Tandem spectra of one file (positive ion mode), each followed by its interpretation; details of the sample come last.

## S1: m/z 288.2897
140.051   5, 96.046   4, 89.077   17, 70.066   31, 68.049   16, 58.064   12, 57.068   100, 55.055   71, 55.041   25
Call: Best ion formula, uncertain: C17H38NO2+. Estimated probability 0.78. Elutes at 2.1 min.
Ranked candidates for C17H34O2 [M+NH4]+: 0.14 Isopropyl myristate, CCCCCCCCCCCCCC(=O)OC(C)C | 0.06 7-Methyloctyl octanoate, CCCCCCCC(=O)OCCCCCCC(C)C | 0.05 Nonyl octanoate, CCCCCCCCCOC(=O)CCCCCCC | 0.05 octyl 7-methyloctanoate, CCCCCCCCOC(=O)CCCCCC(C)C | 0.70 something else
Peaks: m/z 55.055 C4H7+ | m/z 57.068 C4H9+ | m/z 58.064 C3H8N+ | m/z 68.049 C4H6N+ | m/z 70.066 C4H8N+

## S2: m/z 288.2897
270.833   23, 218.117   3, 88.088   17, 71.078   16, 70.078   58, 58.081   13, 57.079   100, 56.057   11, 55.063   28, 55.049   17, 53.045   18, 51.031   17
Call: The ion is C17H38NO2+. A better scan would help confirm this. Some main peaks are unassigned, so the spectrum may be mixed. Elutes at 2.1 min.

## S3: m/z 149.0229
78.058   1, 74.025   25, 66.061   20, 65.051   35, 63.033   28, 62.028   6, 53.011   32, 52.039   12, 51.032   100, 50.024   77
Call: Best ion formula, uncertain: C8H5O3+. Some main peaks are unassigned, so the spectrum may be mixed. Elutes at 2.1 min.

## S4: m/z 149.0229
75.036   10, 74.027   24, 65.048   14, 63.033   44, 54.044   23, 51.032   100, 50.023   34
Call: Best ion formula, uncertain: C8H5O3+. Some main peaks are unassigned, so the spectrum may be mixed. Elutes at 2.1 min.

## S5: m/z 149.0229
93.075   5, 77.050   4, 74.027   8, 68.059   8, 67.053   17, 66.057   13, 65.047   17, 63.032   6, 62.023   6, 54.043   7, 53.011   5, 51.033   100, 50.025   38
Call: Best ion formula, uncertain: C8H5O3+. Some main peaks are unassigned, so the spectrum may be mixed. Elutes at 2.1 min.

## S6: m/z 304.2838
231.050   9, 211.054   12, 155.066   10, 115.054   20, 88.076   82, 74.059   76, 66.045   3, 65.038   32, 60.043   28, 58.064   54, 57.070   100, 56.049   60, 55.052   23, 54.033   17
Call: Ion C17H38NO3+, likely [M+H]+ of C17H37NO3; structure open. Estimated probability 0.74. Elutes at 2.1 min.
Ranked candidates for C17H37NO3 [M+H]+: 0.12 N,N-bis(2-hydroxyethyl)tridecan-1-amine oxide, CCCCCCCCCCCCC[N+]([O-])(CCO)CCO | 0.03 CCCCCCCCCCCC[N+]([O-])(CCO)CCCO (in silico) | 0.85 something else
Peaks: m/z 54.033 C3H4N+ | m/z 56.049 C3H6N+ | m/z 57.070 C4H9+ | m/z 58.064 C3H8N+ | m/z 60.043 C2H6NO+ | m/z 65.038 C5H5+ | m/z 74.059 C3H8NO+ | m/z 88.076 C4H10NO+

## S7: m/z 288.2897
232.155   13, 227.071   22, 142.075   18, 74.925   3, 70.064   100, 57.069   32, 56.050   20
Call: Best ion formula, uncertain: C17H38NO2+. Estimated probability 0.77. Elutes at 2.1 min.
Ranked candidates for C17H34O2 [M+NH4]+: 0.14 Isopropyl myristate, CCCCCCCCCCCCCC(=O)OC(C)C | 0.05 Ethyl pentadecanoate, CCCCCCCCCCCCCCC(=O)OCC | 0.05 Nonyl octanoate, CCCCCCCCCOC(=O)CCCCCCC | 0.04 6-methylheptyl nonanoate, CCCCCCCCC(=O)OCCCCCC(C)C | 0.03 octyl 7-methyloctanoate, CCCCCCCCOC(=O)CCCCCC(C)C | 0.69 something else
Peaks: m/z 56.050 C3H6N+ | m/z 57.069 C4H9+ | m/z 70.064 C4H8N+

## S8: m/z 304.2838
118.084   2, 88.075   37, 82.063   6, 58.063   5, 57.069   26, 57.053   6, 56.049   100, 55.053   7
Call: Ion C17H38NO3+, likely [M+H]+ of C17H37NO3; structure open. Estimated probability 0.76. Elutes at 2.1 min.
Ranked candidates for C17H37NO3 [M+H]+: 0.12 N,N-bis(2-hydroxyethyl)tridecan-1-amine oxide, CCCCCCCCCCCCC[N+]([O-])(CCO)CCO | 0.03 CCCCCCCCCCCC[N+]([O-])(CCO)CCCO (in silico) | 0.85 something else
Peaks: m/z 55.053 C4H7+ | m/z 56.049 C3H6N+ | m/z 57.069 C4H9+ | m/z 88.075 C4H10NO+

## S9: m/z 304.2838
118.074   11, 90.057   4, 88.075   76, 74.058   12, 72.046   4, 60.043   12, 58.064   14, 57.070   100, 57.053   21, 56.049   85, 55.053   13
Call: Ion C17H38NO3+, likely [M+H]+ of C17H37NO3; structure open. Estimated probability 0.76. Elutes at 2.1 min.
Ranked candidates for C17H37NO3 [M+H]+: 0.12 N,N-bis(2-hydroxyethyl)tridecan-1-amine oxide, CCCCCCCCCCCCC[N+]([O-])(CCO)CCO | 0.03 CCCCCCCCCCCC[N+]([O-])(CCO)CCCO (in silico) | 0.85 something else
Peaks: m/z 55.053 C4H7+ | m/z 56.049 C3H6N+ | m/z 57.070 C4H9+ | m/z 58.064 C3H8N+ | m/z 60.043 C2H6NO+ | m/z 72.046 C3H6NO+ | m/z 74.058 C3H8NO+ | m/z 88.075 C4H10NO+

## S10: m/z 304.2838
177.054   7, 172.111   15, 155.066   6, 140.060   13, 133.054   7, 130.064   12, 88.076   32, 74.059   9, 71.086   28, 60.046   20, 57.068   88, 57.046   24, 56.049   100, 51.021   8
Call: Ion C17H38NO3+, likely [M+H]+ of C17H37NO3; structure open. Estimated probability 0.73. Elutes at 2.2 min.
Ranked candidates for C17H37NO3 [M+H]+: 0.12 N,N-bis(2-hydroxyethyl)tridecan-1-amine oxide, CCCCCCCCCCCCC[N+]([O-])(CCO)CCO | 0.03 CCCCCCCCCCCC[N+]([O-])(CCO)CCCO (in silico) | 0.85 something else
Peaks: m/z 51.021 C4H3+ | m/z 56.049 C3H6N+ | m/z 60.046 C2H6NO+ | m/z 71.086 C5H11+ | m/z 74.059 C3H8NO+ | m/z 88.076 C4H10NO+

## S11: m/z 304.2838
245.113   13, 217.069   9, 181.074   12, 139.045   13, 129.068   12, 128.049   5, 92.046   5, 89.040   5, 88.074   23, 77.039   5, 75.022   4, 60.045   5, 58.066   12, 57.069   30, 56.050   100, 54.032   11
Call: Ion C17H38NO3+, likely [M+H]+ of C17H37NO3; structure open. Estimated probability 0.72. Elutes at 2.2 min.
Ranked candidates for C17H37NO3 [M+H]+: 0.12 N,N-bis(2-hydroxyethyl)tridecan-1-amine oxide, CCCCCCCCCCCCC[N+]([O-])(CCO)CCO | 0.03 CCCCCCCCCCCC[N+]([O-])(CCO)CCCO (in silico) | 0.85 something else
Peaks: m/z 54.032 C3H4N+ | m/z 56.050 C3H6N+ | m/z 57.069 C4H9+ | m/z 58.066 C3H8N+ | m/z 60.045 C2H6NO+ | m/z 77.039 C6H5+

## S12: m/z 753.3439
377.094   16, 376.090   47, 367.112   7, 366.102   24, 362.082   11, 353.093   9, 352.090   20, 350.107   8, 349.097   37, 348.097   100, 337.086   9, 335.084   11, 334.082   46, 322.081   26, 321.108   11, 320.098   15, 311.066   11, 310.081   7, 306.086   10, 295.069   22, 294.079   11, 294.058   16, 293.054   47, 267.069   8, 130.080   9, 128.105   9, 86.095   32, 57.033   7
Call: Low-mass fragments fit 86.095 C5H12N+, 57.033 C3H5O+. Possible markers: 86.095 (leucine or isoleucine immonium). Elutes at 2.2 min.

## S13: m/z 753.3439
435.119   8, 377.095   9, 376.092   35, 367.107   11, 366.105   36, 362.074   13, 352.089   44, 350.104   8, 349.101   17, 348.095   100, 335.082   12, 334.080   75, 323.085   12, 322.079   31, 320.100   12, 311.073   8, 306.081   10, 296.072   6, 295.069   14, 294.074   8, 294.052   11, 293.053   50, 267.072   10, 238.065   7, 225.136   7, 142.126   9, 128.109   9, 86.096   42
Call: Low-mass fragments fit 86.096 C5H12N+. Possible markers: 86.096 (leucine or isoleucine immonium). Elutes at 2.2 min.

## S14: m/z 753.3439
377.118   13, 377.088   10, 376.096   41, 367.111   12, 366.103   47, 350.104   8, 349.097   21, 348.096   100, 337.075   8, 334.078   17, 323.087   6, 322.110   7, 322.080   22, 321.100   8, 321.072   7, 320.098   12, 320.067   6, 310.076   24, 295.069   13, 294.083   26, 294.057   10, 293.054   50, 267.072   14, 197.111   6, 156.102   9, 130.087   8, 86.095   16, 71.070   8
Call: Low-mass fragments fit 86.095 C5H12N+. Possible markers: 86.095 (leucine or isoleucine immonium). Elutes at 2.3 min.

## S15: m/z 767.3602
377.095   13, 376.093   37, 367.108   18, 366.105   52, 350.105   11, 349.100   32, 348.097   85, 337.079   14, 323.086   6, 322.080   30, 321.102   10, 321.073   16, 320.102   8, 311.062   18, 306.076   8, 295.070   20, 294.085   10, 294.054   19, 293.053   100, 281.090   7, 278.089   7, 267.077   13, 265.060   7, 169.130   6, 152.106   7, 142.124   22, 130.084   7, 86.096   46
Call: Low-mass fragments fit 86.096 C5H12N+. Possible markers: 86.096 (leucine or isoleucine immonium). Elutes at 2.3 min.

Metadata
Organism: Antarctic bacteria
Mass spectrometer: Agilent QTOF
Medium: IMA
Study: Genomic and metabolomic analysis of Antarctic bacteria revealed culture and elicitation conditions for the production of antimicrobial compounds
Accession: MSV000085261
